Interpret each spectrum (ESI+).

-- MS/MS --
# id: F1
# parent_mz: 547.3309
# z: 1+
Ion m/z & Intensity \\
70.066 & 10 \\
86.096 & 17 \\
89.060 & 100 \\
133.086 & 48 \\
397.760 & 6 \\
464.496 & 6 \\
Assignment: Low-mass fragments fit 133.086 C6H13O3+, 89.060 C4H9O2+, 86.096 C5H12N+, 70.066 C4H8N+. Possible markers: 133.086 (polyethylene glycol unit), 89.060 (polyethylene glycol unit), 86.096 (leucine or isoleucine immonium). It comes off at 177 s.

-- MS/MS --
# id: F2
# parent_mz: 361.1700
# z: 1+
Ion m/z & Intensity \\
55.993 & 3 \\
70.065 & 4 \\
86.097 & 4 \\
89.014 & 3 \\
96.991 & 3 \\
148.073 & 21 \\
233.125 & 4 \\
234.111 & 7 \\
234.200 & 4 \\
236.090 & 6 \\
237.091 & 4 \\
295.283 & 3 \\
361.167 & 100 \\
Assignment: Low-mass fragments fit 86.097 C5H12N+, 70.065 C4H8N+. Possible markers: 86.097 (leucine or isoleucine immonium), 70.065 (proline immonium). It comes off at 178 s.

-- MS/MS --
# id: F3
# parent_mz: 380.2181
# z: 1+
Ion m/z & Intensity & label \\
51.910 & 5 &  \\
69.028 & 5 &  \\
69.070 & 5 & C5H9+ \\
74.060 & 9 & C3H8NO+ \\
75.078 & 5 &  \\
84.045 & 6 & C4H6NO+ \\
86.097 & 31 & C5H12N+ \\
91.910 & 7 &  \\
92.066 & 5 &  \\
101.071 & 11 & C4H9N2O+ \\
120.081 & 32 & C8H10N+ \\
187.144 & 100 & C9H19N2O2+ \\
202.228 & 6 &  \\
215.139 & 6 & C10H19N2O3+ \\
221.128 & 35 & C12H17N2O2+ \\
307.813 & 7 &  \\
Assignment: Ion C19H30N3O5+, likely [M+H]+ of C19H29N3O5; structure open. It comes off at 179 s.
Candidates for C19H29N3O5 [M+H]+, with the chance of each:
- Thr-Phe-Ile, CCC(C)C(NC(=O)C(Cc1ccccc1)NC(=O)C(N)C(C)O)C(=O)O 0.16
- Thr-Phe-Leu, CC(C)CC(NC(=O)C(Cc1ccccc1)NC(=O)C(N)C(C)O)C(=O)O 0.05
- none of these 0.79

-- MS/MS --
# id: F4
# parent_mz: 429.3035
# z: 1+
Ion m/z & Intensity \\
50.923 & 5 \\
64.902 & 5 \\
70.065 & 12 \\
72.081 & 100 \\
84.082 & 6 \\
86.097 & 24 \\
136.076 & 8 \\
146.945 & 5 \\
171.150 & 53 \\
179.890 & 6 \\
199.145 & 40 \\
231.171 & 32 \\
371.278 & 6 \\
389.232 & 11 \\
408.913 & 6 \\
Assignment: Low-mass fragments fit 171.150 C9H19N2O+, 136.076 C8H10NO+, 86.097 C5H12N+, 72.081 C4H10N+, 70.065 C4H8N+. Possible markers: 86.097 (leucine or isoleucine immonium). It comes off at 179 s.

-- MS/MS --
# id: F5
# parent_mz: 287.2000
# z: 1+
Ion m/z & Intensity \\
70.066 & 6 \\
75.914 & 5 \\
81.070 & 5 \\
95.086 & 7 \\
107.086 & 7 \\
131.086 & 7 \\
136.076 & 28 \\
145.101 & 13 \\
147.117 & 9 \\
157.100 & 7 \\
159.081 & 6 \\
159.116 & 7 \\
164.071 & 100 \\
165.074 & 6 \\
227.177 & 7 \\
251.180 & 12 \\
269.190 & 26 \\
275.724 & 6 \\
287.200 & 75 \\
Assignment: The ion is C19H27O2+. A better scan would help confirm this. Much of the strong signal is not assigned to this ion. It comes off at 179 s.

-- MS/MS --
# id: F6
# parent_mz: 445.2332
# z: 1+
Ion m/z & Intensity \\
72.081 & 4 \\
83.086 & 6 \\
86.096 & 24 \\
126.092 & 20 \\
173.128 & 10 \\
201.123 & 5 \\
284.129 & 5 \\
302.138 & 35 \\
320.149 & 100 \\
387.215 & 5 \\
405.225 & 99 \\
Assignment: Low-mass fragments fit 173.128 C8H17N2O2+, 126.092 C7H12NO+, 86.096 C5H12N+, 83.086 C6H11+. Possible markers: 86.096 (leucine or isoleucine immonium). It comes off at 180 s.

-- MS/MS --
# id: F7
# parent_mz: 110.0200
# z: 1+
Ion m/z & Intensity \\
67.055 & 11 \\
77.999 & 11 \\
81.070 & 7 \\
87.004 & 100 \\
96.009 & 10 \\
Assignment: Probably not a sample metabolite as such: magnesium adduct ion, MgC2H4N3O+. A better scan would help confirm this. It comes off at 181 s.

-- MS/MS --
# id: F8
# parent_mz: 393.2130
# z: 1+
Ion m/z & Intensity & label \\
70.065 & 6 & C4H8N+ \\
86.097 & 100 & C5H12N+ \\
99.865 & 6 &  \\
109.102 & 7 & C8H13+ \\
120.081 & 32 & C8H10N+ \\
132.103 & 5 &  \\
141.102 & 8 & C7H13N2O+ \\
155.118 & 31 & C8H15N2O+ \\
166.087 & 14 & C9H12NO2+ \\
170.061 & 5 & C11H8NO+ \\
183.113 & 12 & C9H15N2O2+ \\
200.140 & 97 & C9H18N3O2+ \\
202.078 & 6 &  \\
228.134 & 13 & C10H18N3O3+ \\
235.109 & 10 & C12H15N2O3+ \\
311.695 & 6 &  \\
313.152 & 73 & C13H21N4O5+ loss of C6H8 \\
Assignment: Ion C19H29N4O5+, likely [M+H]+ of C19H28N4O5; structure open. It comes off at 181 s.
Candidates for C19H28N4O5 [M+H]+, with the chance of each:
- Asn-Leu-Phe, CC(C)CC(NC(=O)C(N)CC(N)=O)C(=O)NC(Cc1ccccc1)C(=O)O 0.12
- Asn-Ile-Phe, CCC(C)C(NC(=O)C(N)CC(N)=O)C(=O)NC(Cc1ccccc1)C(=O)O 0.03
- none of these 0.85

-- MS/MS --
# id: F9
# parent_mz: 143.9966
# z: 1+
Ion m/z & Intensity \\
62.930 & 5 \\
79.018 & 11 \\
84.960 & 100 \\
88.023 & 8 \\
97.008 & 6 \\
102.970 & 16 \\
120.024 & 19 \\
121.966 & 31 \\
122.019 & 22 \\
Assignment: Likely inorganic or metal-containing ion. It comes off at 181 s.

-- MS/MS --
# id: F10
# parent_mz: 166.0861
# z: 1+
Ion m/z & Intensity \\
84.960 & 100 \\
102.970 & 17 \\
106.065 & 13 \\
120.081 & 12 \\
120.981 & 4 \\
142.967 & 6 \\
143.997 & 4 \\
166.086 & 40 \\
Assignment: The ion is C9H12NO2+. Much of the strong signal is not assigned to this ion. It comes off at 182 s.

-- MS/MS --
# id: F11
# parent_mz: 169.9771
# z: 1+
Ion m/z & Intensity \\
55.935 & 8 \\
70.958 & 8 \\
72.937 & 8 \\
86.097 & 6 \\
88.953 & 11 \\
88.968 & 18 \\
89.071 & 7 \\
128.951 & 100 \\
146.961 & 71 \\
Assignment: Likely inorganic or metal-containing ion. It comes off at 182 s.

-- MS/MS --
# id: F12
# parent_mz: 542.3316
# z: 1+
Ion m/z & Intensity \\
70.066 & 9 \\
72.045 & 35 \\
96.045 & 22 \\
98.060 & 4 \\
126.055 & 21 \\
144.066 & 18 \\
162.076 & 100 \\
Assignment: Tentative formulas, best first: C28H48NO9+ (score 0.87, explains 85%). If C28H48NO9+: peaks explained: 162.076 C6H12NO4+, 144.066 C6H10NO3+, 126.055 C6H8NO2+, 98.060 C5H8NO+, 96.045 C5H6NO+, 72.045 C3H6NO+, 70.066 C4H8N+. It comes off at 183 s.

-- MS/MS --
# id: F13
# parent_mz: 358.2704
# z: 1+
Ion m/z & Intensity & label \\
83.086 & 7 & C6H11+ \\
86.097 & 100 & C5H12N+ \\
126.091 & 17 & C7H12NO+ \\
199.181 & 44 & C11H23N2O+ \\
227.176 & 15 & C12H23N2O2+ \\
Assignment: Ion C18H36N3O4+, likely [M+H]+ of C18H35N3O4; structure open. It comes off at 184 s.
Candidates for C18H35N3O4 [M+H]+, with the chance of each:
- Leu-leu-leu, CC(C)CC(N)C(=O)NC(CC(C)C)C(=O)NC(CC(C)C)C(=O)O 0.15
- Ile-Ile-Ile, CCC(C)C(N)C(=O)NC(C(=O)NC(C(=O)O)C(C)CC)C(C)CC 0.04
- none of these 0.81

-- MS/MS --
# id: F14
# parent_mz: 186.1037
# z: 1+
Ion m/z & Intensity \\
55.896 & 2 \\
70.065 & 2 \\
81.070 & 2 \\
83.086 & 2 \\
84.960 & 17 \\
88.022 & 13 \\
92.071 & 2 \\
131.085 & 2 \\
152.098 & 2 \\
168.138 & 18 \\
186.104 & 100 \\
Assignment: Low-mass fragments fit 131.085 C10H11+, 83.086 C6H11+, 81.070 C6H9+, 70.065 C4H8N+. It comes off at 186 s.

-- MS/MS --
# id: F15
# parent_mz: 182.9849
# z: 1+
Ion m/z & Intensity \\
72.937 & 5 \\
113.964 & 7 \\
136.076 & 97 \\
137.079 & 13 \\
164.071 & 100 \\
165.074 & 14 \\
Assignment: Probably not a sample metabolite as such: iron adduct ion, FeC5H7N2O2+. A better scan would help confirm this. It comes off at 186 s.

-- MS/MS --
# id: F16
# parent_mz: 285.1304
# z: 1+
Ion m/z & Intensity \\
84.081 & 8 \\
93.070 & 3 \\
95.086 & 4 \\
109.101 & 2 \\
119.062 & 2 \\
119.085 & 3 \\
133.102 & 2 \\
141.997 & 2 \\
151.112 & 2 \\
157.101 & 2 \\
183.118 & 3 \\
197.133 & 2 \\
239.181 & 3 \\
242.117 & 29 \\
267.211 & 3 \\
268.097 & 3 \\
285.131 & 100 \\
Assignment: Low-mass fragments fit 157.101 C12H13+, 133.102 C10H13+, 119.085 C9H11+, 109.101 C8H13+, 95.086 C7H11+, 93.070 C7H9+, 84.081 C5H10N+. Possible markers: 84.081 (lysine or pipecolate immonium). It comes off at 188 s.

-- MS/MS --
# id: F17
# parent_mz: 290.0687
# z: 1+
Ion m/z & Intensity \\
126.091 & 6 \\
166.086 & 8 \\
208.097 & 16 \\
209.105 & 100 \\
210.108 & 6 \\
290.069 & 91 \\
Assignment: Tentative formulas, best first: C11H16NO6S+ (score 0.81, explains 87%). Top candidate: [M+H]+ of C11H15NO6S. If C11H16NO6S+: peaks explained: 208.097 C11H14NO3+, 166.086 C9H12NO2+, 126.091 C7H12NO+. It comes off at 188 s.

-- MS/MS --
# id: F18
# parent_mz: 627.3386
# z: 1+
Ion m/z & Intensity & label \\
83.086 & 9 & C6H11+ \\
126.091 & 12 & C7H12NO+ \\
180.102 & 5 & C10H14NO2+ \\
292.116 & 4 &  \\
299.140 & 9 & C17H19N2O3+ \\
301.154 & 5 & C17H21N2O3+ \\
359.159 & 18 & C19H23N2O5+ \\
377.171 & 100 & C19H25N2O6+ \\
378.175 & 13 &  \\
466.234 & 21 & C26H32N3O5+ \\
484.244 & 13 & C26H34N3O6+ \\
502.255 & 39 & C26H36N3O7+ \\
Assignment: Tentative composition C33H47N4O8+. It comes off at 189 s.

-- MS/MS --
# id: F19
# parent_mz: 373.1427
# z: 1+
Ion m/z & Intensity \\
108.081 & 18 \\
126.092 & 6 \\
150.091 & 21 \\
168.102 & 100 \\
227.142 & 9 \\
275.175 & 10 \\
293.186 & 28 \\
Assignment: Losses from the precursor: SO3 to 293.186. Low-mass fragments fit 150.091 C9H12NO+, 126.092 C7H12NO+, 108.081 C7H10N+. Tentative formulas, best first: C16H25N2O6S+ (score 0.36, explains 83%). It comes off at 189 s.

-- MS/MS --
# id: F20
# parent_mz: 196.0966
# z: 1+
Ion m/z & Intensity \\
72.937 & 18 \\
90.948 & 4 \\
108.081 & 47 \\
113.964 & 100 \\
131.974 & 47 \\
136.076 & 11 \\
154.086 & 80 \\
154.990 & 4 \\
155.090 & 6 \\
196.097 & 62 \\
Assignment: Tentative composition C10H14NO3+. It comes off at 189 s.

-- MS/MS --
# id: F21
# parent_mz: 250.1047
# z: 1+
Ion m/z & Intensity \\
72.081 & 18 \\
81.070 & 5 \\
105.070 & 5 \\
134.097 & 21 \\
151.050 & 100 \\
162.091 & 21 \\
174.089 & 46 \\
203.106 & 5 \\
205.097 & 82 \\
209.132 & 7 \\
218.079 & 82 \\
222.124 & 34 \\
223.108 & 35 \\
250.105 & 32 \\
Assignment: The ion is C11H17NNaO4+. A better scan would help confirm this. Much of the strong signal is not assigned to this ion. It comes off at 190 s.

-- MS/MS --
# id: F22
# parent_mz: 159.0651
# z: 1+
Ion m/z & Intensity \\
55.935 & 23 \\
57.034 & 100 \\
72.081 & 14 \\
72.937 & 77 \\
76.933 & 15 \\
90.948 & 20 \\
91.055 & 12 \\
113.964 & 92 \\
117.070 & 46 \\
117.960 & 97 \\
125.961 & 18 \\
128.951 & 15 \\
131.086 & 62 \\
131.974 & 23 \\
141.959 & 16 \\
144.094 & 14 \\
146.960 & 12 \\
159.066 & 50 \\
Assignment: Tentative composition C7H11O4+. A better scan would help confirm this. It comes off at 190 s.

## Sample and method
Source: Rattus norvegicus
Acquired on: Q Exactive
Preparation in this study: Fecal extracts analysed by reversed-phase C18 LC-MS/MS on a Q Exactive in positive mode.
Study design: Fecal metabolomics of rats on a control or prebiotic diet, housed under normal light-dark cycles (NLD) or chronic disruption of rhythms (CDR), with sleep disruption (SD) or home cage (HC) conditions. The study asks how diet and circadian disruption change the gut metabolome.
Setting: chronic disruption of rhythms
Material: feces
Treatment: control diet
Study: ONR Primary - Rat - fecal
Accession: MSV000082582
